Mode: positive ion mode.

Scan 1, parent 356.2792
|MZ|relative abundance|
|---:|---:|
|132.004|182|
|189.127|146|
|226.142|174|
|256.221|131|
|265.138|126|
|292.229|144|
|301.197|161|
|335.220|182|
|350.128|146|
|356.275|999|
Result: Tentative composition C20H38NO4+. This scan alone may not settle the call. Observed at 4.4 min.

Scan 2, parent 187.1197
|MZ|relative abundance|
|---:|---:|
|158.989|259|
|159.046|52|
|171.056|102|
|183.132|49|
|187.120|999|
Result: Ion formula C10H16N2Na+; adduct and structure open. This ion alone may not settle the call. Observed at 4.3 min.

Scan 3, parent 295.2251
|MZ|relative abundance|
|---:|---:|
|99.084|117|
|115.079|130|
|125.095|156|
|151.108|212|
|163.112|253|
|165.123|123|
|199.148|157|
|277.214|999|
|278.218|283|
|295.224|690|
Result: Ion C18H31O3+, likely [M+H]+ of C18H30O3; structure open. Estimated probability 0.81. Observed at 4.2 min.
Peak assignments: 295.224 precursor | 277.214 C18H29O2+ (H2O lost) | 199.148 C15H19+ (C3H12O3 lost) | 163.112 C11H15O+ (C7H16O2 lost) | 125.095 C8H13O+ (C10H18O2 lost)
Ranked candidates for C18H30O3 [M+H]+: 8-(5-hexylfuran-2-yl)octanoic acid, CCCCCCc1ccc(CCCCCCCC(=O)O)o1, p=0.07 | other, p=0.93

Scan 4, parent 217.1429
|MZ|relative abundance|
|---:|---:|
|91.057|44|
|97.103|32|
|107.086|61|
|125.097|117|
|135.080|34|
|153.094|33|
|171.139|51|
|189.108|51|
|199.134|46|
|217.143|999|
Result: Ion formula C11H21O4+; adduct and structure open. This scan alone may not settle the call. Observed at 4.3 min.

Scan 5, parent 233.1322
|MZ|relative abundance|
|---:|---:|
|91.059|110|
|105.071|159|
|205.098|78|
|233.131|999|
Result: Ion formula C18H17+; adduct and structure open. This scan alone may not settle the call. Observed at 4.2 min.

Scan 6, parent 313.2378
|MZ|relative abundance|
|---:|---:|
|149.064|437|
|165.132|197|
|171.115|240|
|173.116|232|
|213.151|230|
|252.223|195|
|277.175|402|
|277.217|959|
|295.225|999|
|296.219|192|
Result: Ion C18H33O4+, likely [M+H]+ of C18H32O4; structure open. Much of the strong signal is not assigned to this ion. Observed at 4.2 min.

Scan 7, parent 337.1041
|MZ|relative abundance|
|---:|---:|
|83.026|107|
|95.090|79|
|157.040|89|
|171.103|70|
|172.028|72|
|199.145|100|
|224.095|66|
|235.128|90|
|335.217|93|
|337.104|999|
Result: Tentative composition C18H18NaO5+. This ion alone may not settle the call. Observed at 4.4 min.

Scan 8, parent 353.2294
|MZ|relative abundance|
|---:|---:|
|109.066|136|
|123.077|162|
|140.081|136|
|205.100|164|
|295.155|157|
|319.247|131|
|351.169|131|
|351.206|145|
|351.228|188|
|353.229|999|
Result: Tentative composition C20H33O5+. This scan alone may not settle the call. Observed at 4.2 min.

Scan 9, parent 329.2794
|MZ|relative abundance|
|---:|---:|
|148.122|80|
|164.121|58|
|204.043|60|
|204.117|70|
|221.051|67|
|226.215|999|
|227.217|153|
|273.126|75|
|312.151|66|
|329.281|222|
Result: Ion C18H37N2O3+, likely [M+H]+ of C18H36N2O3; structure open. This scan alone may not settle the call. Estimated probability 0.75. Observed at 4.4 min.
Peak assignments: 329.281 precursor | 226.215 C14H28NO+ (C4H9NO2 lost)

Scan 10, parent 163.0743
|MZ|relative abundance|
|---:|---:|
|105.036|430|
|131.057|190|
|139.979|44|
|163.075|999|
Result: Tentative composition C10H11O2+. Observed at 4.1 min.

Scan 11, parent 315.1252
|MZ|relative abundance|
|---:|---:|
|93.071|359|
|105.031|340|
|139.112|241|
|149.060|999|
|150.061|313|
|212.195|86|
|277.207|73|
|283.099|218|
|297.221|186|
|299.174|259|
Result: Neutral losses: CH4O to 283.099. Small ions: 93.071 C7H9+. No confident formula. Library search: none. Observed at 4.2 min.

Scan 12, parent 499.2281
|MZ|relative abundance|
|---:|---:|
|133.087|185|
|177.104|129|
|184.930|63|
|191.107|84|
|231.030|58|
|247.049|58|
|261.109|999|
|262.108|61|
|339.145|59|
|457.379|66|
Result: Tentative composition C26H36NaO8+. This scan alone may not settle the call. Estimated probability 0.88. Observed at 4.1 min.
Peak assignments: 339.145 C17H23O7+ (C9H13NaO lost) | 261.109 C13H18NaO4+ | 231.030 C12H7O5+ | 191.107 C12H15O2+

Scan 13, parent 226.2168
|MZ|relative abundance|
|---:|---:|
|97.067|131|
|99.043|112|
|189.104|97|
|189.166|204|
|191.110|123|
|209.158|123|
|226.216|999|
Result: Tentative composition C14H28NO+. This scan alone may not settle the call. Observed at 4.4 min.

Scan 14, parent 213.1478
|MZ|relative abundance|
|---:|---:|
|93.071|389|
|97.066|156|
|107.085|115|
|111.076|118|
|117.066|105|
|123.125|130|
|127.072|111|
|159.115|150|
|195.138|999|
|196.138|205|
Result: Ion C12H21O3+, likely [M+H]+ of C12H20O3; structure open. Estimated probability 0.73. Observed at 4.2 min.
Peak assignments: 195.138 C12H19O2+ (H2O lost) | 107.085 C8H11+ (C4H10O3 lost) | 93.071 C7H9+ (C5H12O3 lost)

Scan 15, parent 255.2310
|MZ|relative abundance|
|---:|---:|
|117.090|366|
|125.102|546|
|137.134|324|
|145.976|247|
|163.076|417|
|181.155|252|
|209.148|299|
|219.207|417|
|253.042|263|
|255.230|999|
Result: Ion formula C16H31O2+; adduct and structure open. This scan alone may not settle the call. Much of the strong signal is not assigned to this ion. Observed at 4.4 min.

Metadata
Organism or sample type: Homo sapiens
MS platform: maXis
Preparation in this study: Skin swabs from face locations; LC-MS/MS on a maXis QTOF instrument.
Run details: time: day 14, 88 hours after use; material: facial skin swab; treatment: Colgate facial cleanser
Project: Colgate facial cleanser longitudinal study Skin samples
